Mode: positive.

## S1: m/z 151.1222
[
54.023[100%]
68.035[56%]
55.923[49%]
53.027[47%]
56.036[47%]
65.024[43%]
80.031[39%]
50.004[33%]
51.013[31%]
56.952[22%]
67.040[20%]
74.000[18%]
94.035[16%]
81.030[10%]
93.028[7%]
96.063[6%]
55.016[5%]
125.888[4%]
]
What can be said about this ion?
Tentative composition C9H15N2+. A better scan would help confirm this. Some main peaks are unassigned, so the spectrum may be mixed. RT 0.8 min.

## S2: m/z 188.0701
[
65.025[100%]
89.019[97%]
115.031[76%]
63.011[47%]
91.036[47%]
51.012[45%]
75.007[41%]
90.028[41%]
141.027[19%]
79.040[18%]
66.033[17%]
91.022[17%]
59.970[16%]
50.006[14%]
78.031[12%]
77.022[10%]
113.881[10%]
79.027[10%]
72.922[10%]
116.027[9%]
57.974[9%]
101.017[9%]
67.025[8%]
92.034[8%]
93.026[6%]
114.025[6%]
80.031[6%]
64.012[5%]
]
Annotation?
Composition C11H10NO2+; not identified further. A better scan would help confirm this. Some main peaks are unassigned, so the spectrum may be mixed. RT 0.8 min.

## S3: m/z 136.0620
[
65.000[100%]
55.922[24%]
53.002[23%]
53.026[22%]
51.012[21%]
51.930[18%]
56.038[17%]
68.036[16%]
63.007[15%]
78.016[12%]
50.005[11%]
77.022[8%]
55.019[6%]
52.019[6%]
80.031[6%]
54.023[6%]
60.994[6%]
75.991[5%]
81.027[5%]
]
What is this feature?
Composition C5H6N5+; not identified further. A better scan would help confirm this. Some main peaks are unassigned, so the spectrum may be mixed. RT 0.8 min.

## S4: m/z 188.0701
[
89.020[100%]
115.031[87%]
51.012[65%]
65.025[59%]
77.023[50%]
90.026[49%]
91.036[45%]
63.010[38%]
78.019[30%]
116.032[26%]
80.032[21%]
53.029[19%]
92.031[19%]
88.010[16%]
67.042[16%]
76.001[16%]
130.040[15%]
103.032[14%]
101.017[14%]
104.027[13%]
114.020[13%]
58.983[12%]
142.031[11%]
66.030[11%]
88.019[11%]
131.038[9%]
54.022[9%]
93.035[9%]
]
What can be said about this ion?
Composition C11H10NO2+; not identified further. A better scan would help confirm this. Some main peaks are unassigned, so the spectrum may be mixed. RT 0.8 min.

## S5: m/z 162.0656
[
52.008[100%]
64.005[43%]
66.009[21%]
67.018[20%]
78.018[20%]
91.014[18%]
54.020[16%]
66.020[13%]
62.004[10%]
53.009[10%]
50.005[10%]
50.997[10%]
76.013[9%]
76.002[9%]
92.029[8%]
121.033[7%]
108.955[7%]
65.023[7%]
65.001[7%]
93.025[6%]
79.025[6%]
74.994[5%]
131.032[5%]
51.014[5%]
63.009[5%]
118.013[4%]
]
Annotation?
Tentative composition C8H8N3O+. A better scan would help confirm this. Some main peaks are unassigned, so the spectrum may be mixed. RT 0.8 min.

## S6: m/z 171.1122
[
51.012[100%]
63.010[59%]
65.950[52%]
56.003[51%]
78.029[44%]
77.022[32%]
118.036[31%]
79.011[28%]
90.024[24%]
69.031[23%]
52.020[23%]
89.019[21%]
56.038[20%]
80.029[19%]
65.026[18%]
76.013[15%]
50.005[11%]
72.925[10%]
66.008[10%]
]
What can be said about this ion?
Tentative composition C8H15N2O2+. A better scan would help confirm this. Some main peaks are unassigned, so the spectrum may be mixed. RT 0.8 min.

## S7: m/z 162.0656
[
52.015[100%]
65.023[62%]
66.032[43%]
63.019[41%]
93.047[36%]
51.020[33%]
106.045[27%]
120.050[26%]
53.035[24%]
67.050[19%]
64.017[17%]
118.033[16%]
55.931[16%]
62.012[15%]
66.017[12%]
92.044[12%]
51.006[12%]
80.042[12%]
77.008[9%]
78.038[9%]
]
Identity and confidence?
Ion C8H8N3O+, likely [M+H]+ of C8H7N3O; structure open. Some main peaks are unassigned, so the spectrum may be mixed. RT 0.8 min.

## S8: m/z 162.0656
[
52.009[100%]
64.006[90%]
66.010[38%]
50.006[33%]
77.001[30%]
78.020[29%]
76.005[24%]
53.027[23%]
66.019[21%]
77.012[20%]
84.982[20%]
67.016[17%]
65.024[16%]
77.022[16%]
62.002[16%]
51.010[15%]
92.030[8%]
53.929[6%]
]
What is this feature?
Tentative composition C8H8N3O+. A better scan would help confirm this. Confidence 0.69. RT 0.8 min.
Peak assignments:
  m/z 77.012 C4HN2+
  m/z 62.002 C4N+

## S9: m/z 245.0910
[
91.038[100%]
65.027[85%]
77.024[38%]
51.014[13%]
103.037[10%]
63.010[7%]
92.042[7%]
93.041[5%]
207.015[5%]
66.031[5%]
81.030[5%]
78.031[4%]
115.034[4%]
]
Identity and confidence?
Candidate ion formulas, none certain: C13H13N2O3+ (61% of fragment height). Top candidate: [M+H]+ of C13H12N2O3. Under C13H13N2O3+: fragments: 91.038 C3H7O3+, 77.024 C2H5O3+. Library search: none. RT 0.8 min.

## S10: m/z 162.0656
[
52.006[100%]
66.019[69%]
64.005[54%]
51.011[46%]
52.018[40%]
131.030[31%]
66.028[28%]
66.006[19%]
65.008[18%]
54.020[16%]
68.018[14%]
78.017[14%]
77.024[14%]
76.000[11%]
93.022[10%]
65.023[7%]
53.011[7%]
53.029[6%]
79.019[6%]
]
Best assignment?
Tentative composition C8H8N3O+. A better scan would help confirm this. Confidence 0.69. RT 0.8 min.
Peak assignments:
  m/z 52.018 C3H2N+

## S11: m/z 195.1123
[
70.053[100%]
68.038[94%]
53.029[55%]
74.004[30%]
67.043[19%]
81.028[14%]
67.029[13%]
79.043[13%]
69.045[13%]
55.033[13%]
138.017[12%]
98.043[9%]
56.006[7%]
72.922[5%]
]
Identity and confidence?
Tentative composition C10H15N2O2+. Confidence 0.53. RT 0.9 min.
Peak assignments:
  m/z 69.045 C3H5N2+
  m/z 67.029 C3H3N2+

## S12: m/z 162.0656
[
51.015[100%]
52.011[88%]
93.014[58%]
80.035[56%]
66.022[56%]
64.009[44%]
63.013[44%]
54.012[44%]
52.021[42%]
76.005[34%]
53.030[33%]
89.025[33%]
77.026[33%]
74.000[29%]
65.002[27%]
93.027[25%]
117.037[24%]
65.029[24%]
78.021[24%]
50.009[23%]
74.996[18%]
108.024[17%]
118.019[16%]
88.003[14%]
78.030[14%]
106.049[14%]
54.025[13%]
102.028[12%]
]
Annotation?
Tentative composition C8H8N3O+. A better scan would help confirm this. Some main peaks are unassigned, so the spectrum may be mixed. RT 0.9 min.

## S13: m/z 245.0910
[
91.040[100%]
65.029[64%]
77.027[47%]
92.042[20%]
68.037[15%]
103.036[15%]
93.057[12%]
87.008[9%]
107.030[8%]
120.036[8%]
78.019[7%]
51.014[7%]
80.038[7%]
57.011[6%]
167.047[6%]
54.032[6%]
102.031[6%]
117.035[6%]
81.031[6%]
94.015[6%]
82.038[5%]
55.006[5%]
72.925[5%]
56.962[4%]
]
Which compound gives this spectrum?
Neutral losses: C6H12O6 to 65.029. Fragments with one fitting formula: 87.008 C3H3O3+, 82.038 C3H4N3+, 54.032 C3H4N+. No confident formula. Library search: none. RT 0.9 min.

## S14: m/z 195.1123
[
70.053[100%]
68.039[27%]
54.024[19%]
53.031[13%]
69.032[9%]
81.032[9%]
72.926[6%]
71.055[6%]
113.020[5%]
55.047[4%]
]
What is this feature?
Tentative composition C10H15N2O2+. Confidence 0.53. RT 0.9 min.
Peak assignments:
  m/z 81.032 C5H5O+
  m/z 69.032 C4H5O+

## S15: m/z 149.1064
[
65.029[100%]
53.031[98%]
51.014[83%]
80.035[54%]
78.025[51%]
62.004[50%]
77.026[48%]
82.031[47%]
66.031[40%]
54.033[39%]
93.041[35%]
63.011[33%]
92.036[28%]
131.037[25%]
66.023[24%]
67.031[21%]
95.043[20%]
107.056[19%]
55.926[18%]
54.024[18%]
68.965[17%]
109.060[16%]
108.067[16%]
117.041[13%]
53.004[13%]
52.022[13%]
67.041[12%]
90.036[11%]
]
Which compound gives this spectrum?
Composition C9H13N2+; not identified further. A better scan would help confirm this. Some main peaks are unassigned, so the spectrum may be mixed. RT 0.9 min.

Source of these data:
Species: Antarctic bacteria
Acquired on: Agilent QTOF
Study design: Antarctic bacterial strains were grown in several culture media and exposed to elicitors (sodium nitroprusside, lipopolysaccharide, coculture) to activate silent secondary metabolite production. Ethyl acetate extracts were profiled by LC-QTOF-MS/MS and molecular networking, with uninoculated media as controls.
Medium: YES
Project: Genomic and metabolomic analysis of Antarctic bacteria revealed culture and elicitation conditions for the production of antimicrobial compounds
Tags: Metabolome, Antarctic, Bacteria
Repository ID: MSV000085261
